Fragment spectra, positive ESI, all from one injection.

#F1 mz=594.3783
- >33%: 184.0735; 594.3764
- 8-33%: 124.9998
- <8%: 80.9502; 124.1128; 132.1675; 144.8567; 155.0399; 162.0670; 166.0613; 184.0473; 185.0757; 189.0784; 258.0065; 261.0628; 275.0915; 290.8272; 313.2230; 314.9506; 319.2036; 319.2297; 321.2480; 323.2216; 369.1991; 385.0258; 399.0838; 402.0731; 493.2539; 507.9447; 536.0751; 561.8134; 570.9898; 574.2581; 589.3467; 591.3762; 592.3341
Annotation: Tentatively the lipid PC 21:1;O (C29H56NO9P, [M+H]+). Estimated probability 0.58. It comes off at 503 s.
Peak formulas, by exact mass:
  124.9998: C2H6O4P+
  184.0735: C5H15NO4P+
  594.3764: precursor

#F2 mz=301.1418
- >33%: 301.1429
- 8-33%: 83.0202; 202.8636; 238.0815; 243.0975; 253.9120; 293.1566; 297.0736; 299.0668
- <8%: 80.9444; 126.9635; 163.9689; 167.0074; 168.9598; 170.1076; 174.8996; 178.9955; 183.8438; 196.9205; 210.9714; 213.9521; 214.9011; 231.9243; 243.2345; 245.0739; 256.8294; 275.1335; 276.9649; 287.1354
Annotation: Tentative composition C16H22NaO4+. A better scan would help confirm this. It comes off at 504 s.

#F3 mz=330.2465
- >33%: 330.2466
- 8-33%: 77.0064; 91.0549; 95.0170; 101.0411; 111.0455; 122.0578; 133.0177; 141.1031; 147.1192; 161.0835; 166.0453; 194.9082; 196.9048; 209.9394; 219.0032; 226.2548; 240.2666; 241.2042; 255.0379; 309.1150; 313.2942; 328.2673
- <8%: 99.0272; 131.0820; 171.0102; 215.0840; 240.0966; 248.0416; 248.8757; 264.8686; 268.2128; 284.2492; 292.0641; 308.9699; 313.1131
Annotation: Low-mass fragments fit 91.0549 C7H7+. It comes off at 509 s.

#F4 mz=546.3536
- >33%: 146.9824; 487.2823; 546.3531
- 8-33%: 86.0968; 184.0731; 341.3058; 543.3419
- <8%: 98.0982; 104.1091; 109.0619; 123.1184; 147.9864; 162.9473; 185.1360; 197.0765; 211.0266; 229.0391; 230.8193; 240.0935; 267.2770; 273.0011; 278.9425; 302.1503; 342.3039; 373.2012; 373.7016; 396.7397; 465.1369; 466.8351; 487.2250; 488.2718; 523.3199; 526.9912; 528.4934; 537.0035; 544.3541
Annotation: The ion is C26H54NNaO7P+. Estimated probability 1.00. It comes off at 511 s.
Peak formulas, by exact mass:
  86.0968: C5H12N+
  109.0619: C5H10NaO+
  146.9824: C2H5NaO4P+
  302.1503: C12H26NNaO4P+
  341.3058: C21H41O3+
  546.3531: precursor

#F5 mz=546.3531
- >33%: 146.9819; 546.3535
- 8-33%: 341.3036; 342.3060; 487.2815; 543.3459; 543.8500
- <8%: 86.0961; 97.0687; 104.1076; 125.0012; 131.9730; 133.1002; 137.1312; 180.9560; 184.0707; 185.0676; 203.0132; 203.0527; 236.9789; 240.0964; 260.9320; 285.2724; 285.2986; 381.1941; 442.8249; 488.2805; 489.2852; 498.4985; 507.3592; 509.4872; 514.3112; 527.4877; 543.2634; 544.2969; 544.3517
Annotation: Likely the lipid LPC 18:0 (C26H54NO7P, [M+Na]+). Estimated probability 0.74. It comes off at 512 s.
Peak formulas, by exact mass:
  86.0961: C5H12N+
  104.1076: C5H14NO+
  146.9819: C2H5NaO4P+
  487.2815: C23H45NaO7P+
  546.3535: precursor

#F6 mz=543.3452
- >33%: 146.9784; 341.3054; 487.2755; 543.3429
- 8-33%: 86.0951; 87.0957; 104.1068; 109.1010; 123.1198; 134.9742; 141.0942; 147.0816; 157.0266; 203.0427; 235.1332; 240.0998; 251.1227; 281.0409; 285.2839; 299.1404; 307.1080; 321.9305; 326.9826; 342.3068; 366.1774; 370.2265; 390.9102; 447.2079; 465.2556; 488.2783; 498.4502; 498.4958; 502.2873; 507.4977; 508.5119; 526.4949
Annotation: Low-mass fragments fit 109.1010 C8H13+, 104.1068 C5H14NO+. It comes off at 513 s.

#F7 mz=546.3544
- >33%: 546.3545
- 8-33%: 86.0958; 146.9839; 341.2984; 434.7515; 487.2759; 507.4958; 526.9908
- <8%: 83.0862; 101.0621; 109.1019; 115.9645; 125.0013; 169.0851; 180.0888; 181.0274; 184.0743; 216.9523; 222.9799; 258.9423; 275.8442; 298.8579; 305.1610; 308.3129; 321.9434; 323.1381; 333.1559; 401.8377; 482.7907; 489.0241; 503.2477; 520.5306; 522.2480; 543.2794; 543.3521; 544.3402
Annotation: Tentative composition C26H54NNaO7P+. It comes off at 514 s.

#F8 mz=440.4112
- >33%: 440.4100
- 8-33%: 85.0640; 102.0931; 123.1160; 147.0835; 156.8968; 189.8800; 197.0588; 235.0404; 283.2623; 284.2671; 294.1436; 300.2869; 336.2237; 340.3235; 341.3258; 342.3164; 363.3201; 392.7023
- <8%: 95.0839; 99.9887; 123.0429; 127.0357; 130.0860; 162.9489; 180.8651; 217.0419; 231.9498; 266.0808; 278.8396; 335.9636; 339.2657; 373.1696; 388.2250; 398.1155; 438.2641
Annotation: Tentative composition C27H54NO3+. A better scan would help confirm this. It comes off at 518 s.

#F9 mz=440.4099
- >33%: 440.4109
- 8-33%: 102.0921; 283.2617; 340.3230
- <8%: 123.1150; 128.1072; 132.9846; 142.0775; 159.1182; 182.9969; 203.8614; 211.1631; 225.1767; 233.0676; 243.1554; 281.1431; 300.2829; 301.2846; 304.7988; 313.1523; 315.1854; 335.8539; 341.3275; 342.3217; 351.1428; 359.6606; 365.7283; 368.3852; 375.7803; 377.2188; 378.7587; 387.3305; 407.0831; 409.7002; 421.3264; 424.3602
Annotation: Tentative composition C27H54NO3+. It comes off at 518 s.

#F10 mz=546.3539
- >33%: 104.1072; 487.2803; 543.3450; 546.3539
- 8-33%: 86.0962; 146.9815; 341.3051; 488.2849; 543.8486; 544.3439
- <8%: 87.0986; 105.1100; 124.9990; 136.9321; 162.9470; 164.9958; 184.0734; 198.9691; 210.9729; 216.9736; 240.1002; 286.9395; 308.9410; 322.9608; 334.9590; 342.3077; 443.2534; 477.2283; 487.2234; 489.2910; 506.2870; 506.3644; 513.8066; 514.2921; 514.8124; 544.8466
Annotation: Tentatively the lipid LPC 18:0 (C26H54NO7P, [M+Na]+). Estimated probability 0.54. It comes off at 521 s.
Peak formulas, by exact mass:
  86.0962: C5H12N+
  104.1072: C5H14NO+
  146.9815: C2H5NaO4P+
  341.3051: C21H41O3+
  487.2803: C23H45NaO7P+
  546.3539: precursor

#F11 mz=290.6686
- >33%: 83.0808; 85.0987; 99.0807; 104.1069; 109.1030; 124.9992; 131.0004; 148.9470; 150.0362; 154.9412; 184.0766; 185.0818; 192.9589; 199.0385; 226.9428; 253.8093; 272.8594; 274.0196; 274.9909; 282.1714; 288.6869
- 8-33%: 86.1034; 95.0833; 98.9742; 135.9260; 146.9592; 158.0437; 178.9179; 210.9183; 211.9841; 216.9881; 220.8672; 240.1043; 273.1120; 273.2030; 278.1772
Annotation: Not annotated. It comes off at 522 s.

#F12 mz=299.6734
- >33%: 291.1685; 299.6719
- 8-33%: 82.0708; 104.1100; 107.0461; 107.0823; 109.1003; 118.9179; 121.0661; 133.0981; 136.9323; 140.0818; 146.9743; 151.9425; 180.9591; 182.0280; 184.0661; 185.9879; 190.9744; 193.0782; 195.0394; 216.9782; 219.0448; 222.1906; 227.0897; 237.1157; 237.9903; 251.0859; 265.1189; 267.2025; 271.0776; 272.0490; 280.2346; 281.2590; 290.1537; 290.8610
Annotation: No annotation. It comes off at 524 s.

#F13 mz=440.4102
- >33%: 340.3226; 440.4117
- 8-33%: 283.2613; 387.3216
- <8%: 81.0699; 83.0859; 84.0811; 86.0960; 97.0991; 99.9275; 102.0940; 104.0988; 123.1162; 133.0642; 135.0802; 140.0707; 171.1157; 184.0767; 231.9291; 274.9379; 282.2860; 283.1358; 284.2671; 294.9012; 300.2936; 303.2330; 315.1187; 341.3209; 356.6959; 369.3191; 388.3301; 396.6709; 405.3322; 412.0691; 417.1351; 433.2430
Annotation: Tentative composition C27H54NO3+. It comes off at 524 s.

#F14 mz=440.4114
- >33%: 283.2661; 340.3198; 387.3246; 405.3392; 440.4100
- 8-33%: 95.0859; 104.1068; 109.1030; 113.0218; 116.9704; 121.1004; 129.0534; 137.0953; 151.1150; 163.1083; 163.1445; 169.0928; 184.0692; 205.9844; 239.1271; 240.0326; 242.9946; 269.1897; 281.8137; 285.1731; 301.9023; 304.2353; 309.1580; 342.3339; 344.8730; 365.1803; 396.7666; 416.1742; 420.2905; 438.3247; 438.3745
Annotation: Tentative composition C27H54NO3+. A better scan would help confirm this. Much of the strong signal is not assigned to this ion. It comes off at 526 s.

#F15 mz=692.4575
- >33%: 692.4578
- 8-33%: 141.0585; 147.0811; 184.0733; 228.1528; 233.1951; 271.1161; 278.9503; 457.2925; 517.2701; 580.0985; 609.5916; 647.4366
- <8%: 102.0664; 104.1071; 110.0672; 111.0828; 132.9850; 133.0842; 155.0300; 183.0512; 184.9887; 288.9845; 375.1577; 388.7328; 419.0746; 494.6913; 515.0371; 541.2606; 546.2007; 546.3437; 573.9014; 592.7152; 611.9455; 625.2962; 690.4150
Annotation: Neutral losses: CH3NO to 647.4366. Low-mass fragments fit 104.1071 C5H14NO+, 102.0664 C3H8N3O+. It comes off at 527 s.

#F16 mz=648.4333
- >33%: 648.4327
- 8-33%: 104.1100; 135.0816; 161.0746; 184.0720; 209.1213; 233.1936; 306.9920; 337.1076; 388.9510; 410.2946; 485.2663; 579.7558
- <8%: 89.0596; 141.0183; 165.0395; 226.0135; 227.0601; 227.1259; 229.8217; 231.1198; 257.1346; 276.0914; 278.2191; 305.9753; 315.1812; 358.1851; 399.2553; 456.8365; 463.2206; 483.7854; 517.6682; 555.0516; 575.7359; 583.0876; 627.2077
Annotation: Low-mass fragments fit 141.0183 C6H5O4+, 89.0596 C4H9O2+. It comes off at 528 s.

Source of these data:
Source: Homo sapiens
Acquired on: maXis 4G
Preparation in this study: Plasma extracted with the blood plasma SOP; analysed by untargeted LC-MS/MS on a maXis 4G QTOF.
Clinical group: healthy
Material: blood plasma
Dataset: Nobel twin study blood plasma
Keywords: blood, serum, twins, NAFLD, Cirrhosis
Repository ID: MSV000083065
